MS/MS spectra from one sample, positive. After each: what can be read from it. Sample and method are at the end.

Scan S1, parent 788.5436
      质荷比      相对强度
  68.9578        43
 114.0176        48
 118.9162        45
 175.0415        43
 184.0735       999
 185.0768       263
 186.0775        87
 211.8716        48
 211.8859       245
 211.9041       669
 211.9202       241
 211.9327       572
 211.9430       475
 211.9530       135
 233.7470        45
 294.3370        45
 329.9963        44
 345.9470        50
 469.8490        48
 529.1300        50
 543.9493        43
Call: Ion formula C42H79NO10P+; adduct and structure open. A better scan would help confirm this. Some main peaks are unassigned, so the spectrum may be mixed. Eluted at 955 s.

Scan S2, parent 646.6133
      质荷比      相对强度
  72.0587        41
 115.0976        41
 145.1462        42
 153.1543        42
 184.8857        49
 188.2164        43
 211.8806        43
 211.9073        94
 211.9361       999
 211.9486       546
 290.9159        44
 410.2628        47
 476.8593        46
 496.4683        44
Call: Likely inorganic or metal-containing ion. (p = 0.80). Eluted at 1268 s.

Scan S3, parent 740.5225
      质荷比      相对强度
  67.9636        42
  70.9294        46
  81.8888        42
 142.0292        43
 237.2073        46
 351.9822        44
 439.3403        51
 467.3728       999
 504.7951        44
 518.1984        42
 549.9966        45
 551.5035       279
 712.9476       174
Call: Best ion formula, uncertain: C41H75NO8P+. A better scan would help confirm this. (p = 0.73). Eluted at 1137 s.
Annotated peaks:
- m/z 467.3728 C28H51O5+
- m/z 551.5035 C35H67O4+

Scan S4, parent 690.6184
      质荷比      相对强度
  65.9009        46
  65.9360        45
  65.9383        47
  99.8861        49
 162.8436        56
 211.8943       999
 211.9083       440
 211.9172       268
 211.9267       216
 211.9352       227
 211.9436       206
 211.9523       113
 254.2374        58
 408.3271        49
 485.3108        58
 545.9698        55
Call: Likely inorganic or metal-containing ion. (p = 0.80). Eluted at 1330 s.

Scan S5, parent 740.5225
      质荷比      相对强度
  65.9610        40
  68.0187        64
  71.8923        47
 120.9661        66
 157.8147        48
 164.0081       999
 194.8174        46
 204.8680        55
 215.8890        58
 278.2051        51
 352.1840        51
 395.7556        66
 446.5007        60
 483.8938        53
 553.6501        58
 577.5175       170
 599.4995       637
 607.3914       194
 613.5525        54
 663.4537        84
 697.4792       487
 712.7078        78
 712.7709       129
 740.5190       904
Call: Best ion formula, uncertain: C41H75NO8P+. A better scan would help confirm this. Eluted at 907 s.

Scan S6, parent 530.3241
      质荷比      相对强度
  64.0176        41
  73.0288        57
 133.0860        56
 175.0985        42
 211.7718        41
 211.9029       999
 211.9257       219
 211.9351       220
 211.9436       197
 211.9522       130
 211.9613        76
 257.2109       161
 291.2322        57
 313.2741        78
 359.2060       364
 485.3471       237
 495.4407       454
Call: Low-mass fragments fit 133.0860 C6H13O3+, 73.0288 C3H5O2+. Eluted at 979 s.

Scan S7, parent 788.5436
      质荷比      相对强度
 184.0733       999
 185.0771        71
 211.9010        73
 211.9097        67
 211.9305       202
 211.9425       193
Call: Likely formula C42H78NO10P ([M+H]+, ion C42H79NO10P+). Class: Glycerophospholipids. (p = 0.81). Eluted at 1123 s.
Annotated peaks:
- m/z 184.0733 C5H15NO4P+

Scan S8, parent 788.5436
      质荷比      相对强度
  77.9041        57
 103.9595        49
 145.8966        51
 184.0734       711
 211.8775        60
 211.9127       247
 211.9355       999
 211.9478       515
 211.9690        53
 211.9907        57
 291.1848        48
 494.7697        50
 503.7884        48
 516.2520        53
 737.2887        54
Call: Likely formula C42H78NO10P ([M+H]+, ion C42H79NO10P+). (p = 0.78). Eluted at 1266 s.
Annotated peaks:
- m/z 184.0734 C5H15NO4P+

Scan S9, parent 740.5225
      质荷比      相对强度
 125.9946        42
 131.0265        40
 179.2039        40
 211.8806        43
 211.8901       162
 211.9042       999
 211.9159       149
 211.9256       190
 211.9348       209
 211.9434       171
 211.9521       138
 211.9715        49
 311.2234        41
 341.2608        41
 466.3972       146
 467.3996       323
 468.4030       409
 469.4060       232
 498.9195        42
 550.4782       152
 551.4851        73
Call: Best ion formula, uncertain: C41H75NO8P+. Some main peaks are unassigned, so the spectrum may be mixed. Eluted at 1285 s.

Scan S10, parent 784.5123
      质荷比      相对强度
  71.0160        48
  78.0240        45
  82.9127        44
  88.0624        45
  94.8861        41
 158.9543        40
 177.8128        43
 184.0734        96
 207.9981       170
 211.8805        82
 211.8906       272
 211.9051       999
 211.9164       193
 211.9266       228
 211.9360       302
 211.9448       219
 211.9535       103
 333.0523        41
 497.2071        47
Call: Best ion formula, uncertain: C42H75NO10P+. Some main peaks are unassigned, so the spectrum may be mixed. Eluted at 1040 s.

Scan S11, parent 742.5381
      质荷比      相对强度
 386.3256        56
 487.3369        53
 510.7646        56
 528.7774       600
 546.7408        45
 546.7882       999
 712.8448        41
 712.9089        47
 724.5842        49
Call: Best ion formula, uncertain: C41H77NO8P+. This spectrum alone may not be enough to confirm it. Some main peaks are unassigned, so the spectrum may be mixed. Eluted at 948 s.

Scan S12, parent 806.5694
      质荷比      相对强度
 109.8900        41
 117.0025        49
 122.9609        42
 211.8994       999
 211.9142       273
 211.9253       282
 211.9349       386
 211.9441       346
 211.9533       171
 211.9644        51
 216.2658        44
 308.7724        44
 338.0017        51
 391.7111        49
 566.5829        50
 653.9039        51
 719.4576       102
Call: Best ion formula, uncertain: C46H81NO8P+. Some main peaks are unassigned, so the spectrum may be mixed. Eluted at 961 s.

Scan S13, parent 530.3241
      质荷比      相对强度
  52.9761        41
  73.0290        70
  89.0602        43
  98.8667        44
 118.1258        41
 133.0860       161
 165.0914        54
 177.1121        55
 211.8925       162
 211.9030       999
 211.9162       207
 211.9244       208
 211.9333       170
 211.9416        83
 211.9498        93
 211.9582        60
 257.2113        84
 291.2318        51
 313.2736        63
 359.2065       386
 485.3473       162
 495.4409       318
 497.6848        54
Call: Low-mass fragments fit 165.0914 C10H13O2+, 133.0860 C6H13O3+. Possible markers: 133.0860 (polyethylene glycol unit). Eluted at 1325 s.

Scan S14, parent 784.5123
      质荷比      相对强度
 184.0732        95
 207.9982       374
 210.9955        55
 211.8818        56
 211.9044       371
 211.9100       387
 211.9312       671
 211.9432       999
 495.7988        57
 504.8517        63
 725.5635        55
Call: Best ion formula, uncertain: C42H75NO10P+. Some main peaks are unassigned, so the spectrum may be mixed. Eluted at 1015 s.

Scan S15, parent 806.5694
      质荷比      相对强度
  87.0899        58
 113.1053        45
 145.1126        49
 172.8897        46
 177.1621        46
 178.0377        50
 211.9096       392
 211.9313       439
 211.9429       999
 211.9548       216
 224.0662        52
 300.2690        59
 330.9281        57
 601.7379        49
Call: Best ion formula, uncertain: C46H81NO8P+. A better scan would help confirm this. Some main peaks are unassigned, so the spectrum may be mixed. Eluted at 1254 s.

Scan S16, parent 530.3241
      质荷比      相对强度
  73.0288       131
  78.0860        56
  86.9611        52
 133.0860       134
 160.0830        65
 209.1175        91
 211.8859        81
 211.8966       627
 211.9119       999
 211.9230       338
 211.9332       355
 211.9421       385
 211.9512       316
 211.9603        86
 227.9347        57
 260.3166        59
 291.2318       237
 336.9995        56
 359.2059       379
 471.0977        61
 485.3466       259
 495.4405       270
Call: Low-mass fragments fit 133.0860 C6H13O3+, 73.0288 C3H5O2+. Eluted at 1287 s.

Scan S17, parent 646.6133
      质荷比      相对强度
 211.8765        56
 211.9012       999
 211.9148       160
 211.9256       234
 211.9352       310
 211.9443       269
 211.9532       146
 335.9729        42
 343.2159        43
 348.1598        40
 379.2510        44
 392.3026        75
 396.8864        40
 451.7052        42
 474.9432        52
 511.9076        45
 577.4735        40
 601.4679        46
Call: Likely inorganic or metal-containing ion. (p = 0.80). Eluted at 1038 s.

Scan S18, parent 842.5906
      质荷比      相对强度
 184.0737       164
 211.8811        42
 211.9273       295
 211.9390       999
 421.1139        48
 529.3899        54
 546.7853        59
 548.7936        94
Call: Best ion formula, uncertain: C46H85NO10P+. Some main peaks are unassigned, so the spectrum may be mixed. Eluted at 1161 s.

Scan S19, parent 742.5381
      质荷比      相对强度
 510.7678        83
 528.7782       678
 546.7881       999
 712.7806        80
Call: Best ion formula, uncertain: C41H77NO8P+. This spectrum alone may not be enough to confirm it. Some main peaks are unassigned, so the spectrum may be mixed. Eluted at 1218 s.

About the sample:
Organism: Saccharomyces cerevisiae
MS platform: Q Exactive
Material: yeast lipid extract spiked with target lipid standards
Method: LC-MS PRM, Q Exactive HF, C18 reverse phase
Data set: MetaboLights MTBLS1376 - GNPS LipidCreator workbench to probe the lipidomic landscape - Targeted lipidomics analysis of S. cerevisiae to determine true and false identification
